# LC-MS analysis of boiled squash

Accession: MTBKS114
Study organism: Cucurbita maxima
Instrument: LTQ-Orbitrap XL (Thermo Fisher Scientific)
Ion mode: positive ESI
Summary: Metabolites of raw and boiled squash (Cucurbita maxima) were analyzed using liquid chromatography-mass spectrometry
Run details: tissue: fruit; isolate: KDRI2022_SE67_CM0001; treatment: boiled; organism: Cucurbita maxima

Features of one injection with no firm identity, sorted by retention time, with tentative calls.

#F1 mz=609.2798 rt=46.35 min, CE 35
174.058:3.49
192.230:2.27
195.132:17.20
196.151:2.14
224.089:3.60
236.182:8.49
365.186:13.29
366.222:4.67 [C27H28N+]
368.236:11.13 [C27H30N+]
369.249:2.38
395.276:9.46
397.202:100.00 [C24H29O5+]
398.221:21.13
404.215:1.84
434.237:3.02
436.104:14.84 [C23H18NO8+]
448.243:93.21
449.211:19.65
577.248:21.22
578.312:7.52
591.377:1.85
592.206:3.12
Result: [M+H]+ of C33H40N2O9; best candidate, uncertain: Reserpine, COC(=O)C1C2CC3c4[nH]c5cc(OC)ccc5c4CCN3CC2CC(OC(=O)c2cc(OC)c(OC)c(OC)c2)C1OC. This scan alone may not settle the call.
Structure candidates for C33H40N2O9 [M+H]+, most likely first: Reserpine, COC(=O)C1C2CC3c4[nH]c5cc(OC)ccc5c4CCN3CC2CC(OC(=O)c2cc(OC)c(OC)c(OC)c2)C1OC (0.50); Methoserpidine, COC(=O)C1C2CC3c4[nH]c5ccc(OC)cc5c4CCN3CC2CC(OC(=O)c2cc(OC)c(OC)c(OC)c2)C1OC (0.15); not listed (0.35)

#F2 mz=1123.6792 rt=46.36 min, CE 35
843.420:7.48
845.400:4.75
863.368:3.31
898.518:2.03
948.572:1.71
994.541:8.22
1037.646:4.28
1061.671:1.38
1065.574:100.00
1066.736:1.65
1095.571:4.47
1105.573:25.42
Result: Tentative composition C60H92N8NaO11+. This scan alone may not settle the call. Much of the strong signal is not assigned to this ion.

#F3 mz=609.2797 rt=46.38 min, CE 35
174.121:3.20
192.111:2.30
195.081:19.09 [C14H11O+]
224.180:3.24
236.162:8.46
336.216:2.16
365.232:14.26 [C21H33O5+]
366.199:4.66
368.196:11.83
369.190:2.38
395.249:7.17 [C28H31N2+]
397.216:100.00
398.232:23.06 [C24H32NO4+]
434.250:3.56
436.073:13.72
437.237:2.69
448.250:94.68
449.202:19.96
577.238:22.20
578.312:8.29
591.261:3.15
592.165:3.36
Result: [M+H]+ of C33H40N2O9; best candidate, uncertain: Reserpine, COC(=O)C1C2CC3c4[nH]c5cc(OC)ccc5c4CCN3CC2CC(OC(=O)c2cc(OC)c(OC)c(OC)c2)C1OC.
Structure candidates for C33H40N2O9 [M+H]+, most likely first: Reserpine, COC(=O)C1C2CC3c4[nH]c5cc(OC)ccc5c4CCN3CC2CC(OC(=O)c2cc(OC)c(OC)c(OC)c2)C1OC (0.56); Methoserpidine, COC(=O)C1C2CC3c4[nH]c5ccc(OC)cc5c4CCN3CC2CC(OC(=O)c2cc(OC)c(OC)c(OC)c2)C1OC (0.15); not listed (0.29)

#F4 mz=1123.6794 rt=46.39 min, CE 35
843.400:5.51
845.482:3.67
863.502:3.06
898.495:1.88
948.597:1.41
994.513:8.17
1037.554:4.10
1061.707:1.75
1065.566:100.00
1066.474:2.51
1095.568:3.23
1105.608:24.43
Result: Tentative composition C60H92N8NaO11+. This scan alone may not settle the call. Much of the strong signal is not assigned to this ion.

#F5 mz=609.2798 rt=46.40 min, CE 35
174.153:3.57
195.156:16.08
224.133:3.31
236.181:7.57
336.275:1.97
365.229:12.37
366.234:4.17
368.239:10.25 [C27H30N+]
369.317:2.87
380.257:1.96
395.237:7.37
397.231:100.00
398.342:21.69
434.213:2.29
436.035:12.72
437.076:2.22
448.247:88.33 [C28H34NO4+]
449.303:20.46 [C30H41O3+]
577.289:21.94
578.295:6.58
591.397:2.72
592.195:2.32
Result: [M+H]+ of C33H40N2O9; best candidate, uncertain: Reserpine, COC(=O)C1C2CC3c4[nH]c5cc(OC)ccc5c4CCN3CC2CC(OC(=O)c2cc(OC)c(OC)c(OC)c2)C1OC. This scan alone may not settle the call.
Structure candidates for C33H40N2O9 [M+H]+, most likely first: Reserpine, COC(=O)C1C2CC3c4[nH]c5cc(OC)ccc5c4CCN3CC2CC(OC(=O)c2cc(OC)c(OC)c(OC)c2)C1OC (0.52); Methoserpidine, COC(=O)C1C2CC3c4[nH]c5ccc(OC)cc5c4CCN3CC2CC(OC(=O)c2cc(OC)c(OC)c(OC)c2)C1OC (0.11); not listed (0.37)

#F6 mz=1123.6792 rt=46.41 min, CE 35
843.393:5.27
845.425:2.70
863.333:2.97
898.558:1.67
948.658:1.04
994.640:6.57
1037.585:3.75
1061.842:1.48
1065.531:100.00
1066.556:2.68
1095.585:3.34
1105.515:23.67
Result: Tentative composition C60H92N8NaO11+. This scan alone may not settle the call. Much of the strong signal is not assigned to this ion.

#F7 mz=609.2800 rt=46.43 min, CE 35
174.088:3.15
192.127:2.13
195.038:15.47
224.127:2.39
236.181:7.68
365.175:13.82 [C23H25O4+]
366.338:5.18
368.172:11.76 [C18H26NO7+]
369.259:2.72
380.230:2.07
395.167:6.23 [C20H27O8+]
397.233:100.00 [C20H33N2O6+]
398.221:17.61
434.215:2.20
436.242:12.98
437.200:2.33
448.209:89.45
449.225:19.60
577.241:22.46
578.274:7.65
591.220:2.51
592.192:2.08
Result: [M+H]+ of C33H40N2O9; best candidate, uncertain: Reserpine, COC(=O)C1C2CC3c4[nH]c5cc(OC)ccc5c4CCN3CC2CC(OC(=O)c2cc(OC)c(OC)c(OC)c2)C1OC. This scan alone may not settle the call.
Structure candidates for C33H40N2O9 [M+H]+, most likely first: Reserpine, COC(=O)C1C2CC3c4[nH]c5cc(OC)ccc5c4CCN3CC2CC(OC(=O)c2cc(OC)c(OC)c(OC)c2)C1OC (0.52); Methoserpidine, COC(=O)C1C2CC3c4[nH]c5ccc(OC)cc5c4CCN3CC2CC(OC(=O)c2cc(OC)c(OC)c(OC)c2)C1OC (0.11); not listed (0.37)

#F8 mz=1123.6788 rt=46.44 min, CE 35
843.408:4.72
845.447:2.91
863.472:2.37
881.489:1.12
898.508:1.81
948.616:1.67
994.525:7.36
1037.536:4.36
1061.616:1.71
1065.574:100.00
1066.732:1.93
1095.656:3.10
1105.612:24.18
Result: Tentative composition C60H92N8NaO11+. This scan alone may not settle the call. Much of the strong signal is not assigned to this ion.
